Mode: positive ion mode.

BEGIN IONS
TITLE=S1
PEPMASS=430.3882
311.2948 100 C20H39O2+ (C5H13NO2 lost)
312.2982 19
428.3728 16
311.3413 15
327.1407 12
82.9459 11
184.0763 11
244.8690 9
313.2928 9
273.9484 9
END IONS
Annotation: Tentative composition C25H52NO4+. It comes off at 7.8 min.

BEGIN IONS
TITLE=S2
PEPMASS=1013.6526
518.3198 100
519.3301 41
104.1060 40 C5H14NO+
1013.6501 36 precursor
459.2471 21
545.3442 16
520.3260 14
86.0946 14
484.2666 14
126.0888 13 C5H13NNaO+
END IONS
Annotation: Tentative composition C48H100N2NaO14P2+. This ion alone may not settle the call. It comes off at 6.8 min.

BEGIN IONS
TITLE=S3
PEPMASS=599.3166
339.2907 100 C21H39O3+
98.9823 20
430.8929 14
168.0408 14 C8H8O4+•
155.0134 13
261.0402 13 C13H9O6+
339.3368 13
135.0092 12
284.9259 12
337.0958 12
END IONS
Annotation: A weak lead: LPI 18:1, C27H51O12P, [M+H]+. It comes off at 6.7 min.

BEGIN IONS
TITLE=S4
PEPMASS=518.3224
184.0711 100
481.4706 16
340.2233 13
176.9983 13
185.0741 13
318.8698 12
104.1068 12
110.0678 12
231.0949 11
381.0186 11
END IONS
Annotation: Tentative composition C26H49NO7P+. It comes off at 6.2 min.

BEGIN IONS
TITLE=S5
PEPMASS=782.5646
184.0741 100
599.5053 16 C39H67O4+ (C5H14NO4P lost)
146.9819 13
365.2987 12
184.1553 10
517.3470 10
58.9103 9
782.5587 9
135.0035 9
87.1010 8
END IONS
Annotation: A weak lead: PC 36:4, C44H80NO8P, [M+H]+. It comes off at 7.2 min.

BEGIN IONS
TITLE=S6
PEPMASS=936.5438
544.3375 100 C33H47NNaO4+
545.3335 53 C28H49O10+
496.3513 24
546.3475 16 C24H52NO12+
104.1059 11 C5H14NO+
414.9426 11
756.5677 11
136.0763 11 C8H10NO+
398.2444 11 C26H33NNaO+
459.2474 11
END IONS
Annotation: Tentatively Rapamycin, COC1CC2CCC(C)C(O)(O2)C(=O)C(=O)N2CCCCC2C(=O)OC(C(C)CC2CCC(O)C(OC)C2)CC(=O)C(C)=CC(C)C(O)C(OC)C(=O)C(C)CC(C)C=CC=CC=C1C or a related isomer (C51H79NO13, [M+Na]+). It comes off at 6.8 min.

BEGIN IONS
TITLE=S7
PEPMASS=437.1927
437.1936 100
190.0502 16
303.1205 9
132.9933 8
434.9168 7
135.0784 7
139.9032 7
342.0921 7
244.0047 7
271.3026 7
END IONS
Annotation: Tentative composition C24H30NaO6+. This scan alone may not settle the call. It comes off at 6.1 min.

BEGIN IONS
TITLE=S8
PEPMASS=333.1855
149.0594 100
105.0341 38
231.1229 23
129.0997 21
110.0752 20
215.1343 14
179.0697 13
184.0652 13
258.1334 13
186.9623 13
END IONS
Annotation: Unassigned. It comes off at 1.1 min.

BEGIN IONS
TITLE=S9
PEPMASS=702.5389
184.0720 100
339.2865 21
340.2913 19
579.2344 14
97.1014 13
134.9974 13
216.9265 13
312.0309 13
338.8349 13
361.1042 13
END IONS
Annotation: Tentative composition C39H77NO7P+. This scan alone may not settle the call. It comes off at 7.7 min.

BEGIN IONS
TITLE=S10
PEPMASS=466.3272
294.3152 100 C20H40N+ (C3H9O6P lost)
312.3230 27
295.3170 22
98.9820 13
392.2915 11 C20H43NO4P+ (C3H6O2 lost)
177.1069 10
111.1152 8
142.9410 7
142.0298 7
84.0794 7
END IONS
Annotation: Likely the lipid LPE O-18:1 (C23H48NO6P, [M+H]+). It comes off at 7.5 min.

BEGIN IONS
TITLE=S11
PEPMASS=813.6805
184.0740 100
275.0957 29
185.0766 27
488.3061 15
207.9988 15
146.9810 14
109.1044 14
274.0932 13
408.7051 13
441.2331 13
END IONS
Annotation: Tentative composition C47H94N2O6P+. It comes off at 7.5 min.

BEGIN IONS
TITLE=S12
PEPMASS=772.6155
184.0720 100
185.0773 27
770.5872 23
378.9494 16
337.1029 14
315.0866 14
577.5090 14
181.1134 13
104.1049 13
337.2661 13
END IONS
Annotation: Tentative composition C44H87NO7P+. This scan alone may not settle the call. It comes off at 7.4 min.

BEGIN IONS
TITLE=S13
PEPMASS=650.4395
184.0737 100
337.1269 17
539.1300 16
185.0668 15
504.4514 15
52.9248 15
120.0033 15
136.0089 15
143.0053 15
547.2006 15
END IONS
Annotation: Likely the lipid PC 25:1;O (C33H64NO9P, [M+H]+). It comes off at 7.9 min.

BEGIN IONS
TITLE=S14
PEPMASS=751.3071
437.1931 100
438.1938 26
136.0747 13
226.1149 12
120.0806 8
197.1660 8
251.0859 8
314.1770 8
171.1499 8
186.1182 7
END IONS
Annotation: Small ions: 171.1499 C9H19N2O+, 120.0806 C8H10N+. It comes off at 6.1 min.

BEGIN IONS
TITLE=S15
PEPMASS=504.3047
461.2625 100 C21H43NaO7P+ (C2H5N lost)
341.3043 33 C21H41O3+ (C2H7NNaO4P lost)
462.2608 26 C20H42NNaO7P+ (C3H6 lost)
504.2975 22
381.2950 19 C21H42NaO4+ (C2H6NO3P lost)
120.9663 18
195.0055 17
103.0550 15 C8H7+
267.2290 14 C15H32NaO2+
443.2529 14 C21H41NaO6P+ (C2H7NO lost)
END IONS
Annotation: Likely the lipid LPE 18:0 (C23H48NO7P, [M+Na]+). It comes off at 7.3 min.

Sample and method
Organism: Homo sapiens
Mass spectrometer: maXis
Material: sputum
Method: C18 reversed-phase, positive ESI, maXis qTOF
Dataset: Cross Sectional CF Sputum Samples
